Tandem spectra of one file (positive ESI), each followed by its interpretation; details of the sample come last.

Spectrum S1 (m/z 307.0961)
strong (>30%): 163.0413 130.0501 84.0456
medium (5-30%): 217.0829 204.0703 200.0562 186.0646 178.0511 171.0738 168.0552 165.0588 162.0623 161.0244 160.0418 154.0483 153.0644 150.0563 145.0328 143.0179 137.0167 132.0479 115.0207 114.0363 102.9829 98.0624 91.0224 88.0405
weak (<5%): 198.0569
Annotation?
Composition C11H19N2O6S+; not identified further. This scan alone may not settle the call. Eluted at 0.4 min.

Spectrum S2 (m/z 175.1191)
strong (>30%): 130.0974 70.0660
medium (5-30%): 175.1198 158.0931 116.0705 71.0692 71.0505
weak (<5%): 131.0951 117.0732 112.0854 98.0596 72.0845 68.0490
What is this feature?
Likely Arginine, NC(N)=NCCCC(N)C(=O)O (C6H14N4O2, [M+H]+). Estimated probability 0.85. Eluted at 0.2 min.
Peak formulas, by exact mass: 70.0660: C4H8N+ | 116.0705: C5H10NO2+ | 130.0974: C5H12N3O+ | 158.0931: C6H12N3O2+ | 175.1198: C6H15N4O2+ precursor
Candidates for C6H14N4O2 [M+H]+, with the chance of each: Arginine, NC(N)=NCCCC(N)C(=O)O, p=85% | not listed, p=15%

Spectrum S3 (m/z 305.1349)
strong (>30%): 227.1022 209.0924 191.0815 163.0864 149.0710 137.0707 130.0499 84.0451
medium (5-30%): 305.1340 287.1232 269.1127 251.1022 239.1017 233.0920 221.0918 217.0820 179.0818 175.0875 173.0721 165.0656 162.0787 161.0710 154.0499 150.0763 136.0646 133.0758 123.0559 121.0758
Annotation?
Likely Deoxyfructosazine, OCC(O)C(O)Cc1cnc(C(O)C(O)C(O)CO)cn1 or a close isomer (C12H20N2O7, [M+H]+). Class: Diazines. Estimated probability 0.71. Eluted at 0.3 min.
Peak formulas, by exact mass: 84.0451: C4H6NO+ | 121.0758: C7H9N2+ | 123.0559: C6H7N2O+ | 130.0499: C5H8NO3+ | 133.0758: C8H9N2+ | 137.0707: C7H9N2O+ | 149.0710: C8H9N2O+ | 154.0499: C7H8NO3+ | 161.0710: C9H9N2O+ | 162.0787: C9H10N2O+• | 163.0864: C9H11N2O+ | 165.0656: C8H9N2O2+ | 175.0875: C10H11N2O+ | 179.0818: C9H11N2O2+ | 191.0815: C10H11N2O2+ | 209.0924: C10H13N2O3+ | 217.0820: C8H13N2O5+ | 221.0918: C11H13N2O3+ | 227.1022: C10H15N2O4+ | 233.0920: C12H13N2O3+ | 239.1017: C11H15N2O4+ | 251.1022: C12H15N2O4+ | 269.1127: C12H17N2O5+ | 287.1232: C12H19N2O6+ | 305.1340: C12H21N2O7+ precursor
Candidates for C12H20N2O7 [M+H]+, with the chance of each: Deoxyfructosazine, OCC(O)C(O)Cc1cnc(C(O)C(O)C(O)CO)cn1, p=27% | OCC(O)C(O)Cc1cncc(C(O)C(O)C(O)CO)n1, p=6% | CC(O)C(O)C(O)c1cnc(C(O)C(O)C(O)CO)cn1, p=4% | not listed, p=63%

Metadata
Source given for the study: food metagenome
Acquired on: maXis
Material: Garlic_dried
Method: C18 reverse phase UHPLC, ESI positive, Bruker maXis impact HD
Extract: ethanol-water (19:1)
Setting: solid material, frozen
Food category: food_source_plant
Study: GFOP - Food - Beverage - Data set 1
